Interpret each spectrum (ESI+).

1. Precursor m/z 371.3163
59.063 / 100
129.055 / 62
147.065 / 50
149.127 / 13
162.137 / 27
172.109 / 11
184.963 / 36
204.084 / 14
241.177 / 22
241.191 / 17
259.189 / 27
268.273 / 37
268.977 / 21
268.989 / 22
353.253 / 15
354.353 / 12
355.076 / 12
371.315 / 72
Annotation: Ion formula probably C22H43O4+. Elutes at 656 s.

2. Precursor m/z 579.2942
301.141 / 100 (C16H22NaO4+)
413.266 / 67
579.289 / 12 (C32H44NaO8+ precursor)
Annotation: Ion formula probably C32H44NaO8+. Class: Benzene and substituted derivatives. Elutes at 659 s.

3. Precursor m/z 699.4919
301.141 / 100
413.265 / 40 (C19H42O7P+)
579.291 / 10
579.537 / 19
699.490 / 17 (C37H73NaO8P+ precursor)
Annotation: Probably PA 34:0, C37H73O8P, as [M+Na]+. Elutes at 659 s.

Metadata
Sample origin: Mus musculus
Time: 1 year old
Material: retinal tissue
Genotype: Abca1/Abcg1 double knockout, cone specific
Dataset: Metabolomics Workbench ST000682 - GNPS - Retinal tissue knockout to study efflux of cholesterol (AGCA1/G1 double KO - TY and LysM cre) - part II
Tags: Metabolomics Workbench, ST000682, MS analysis
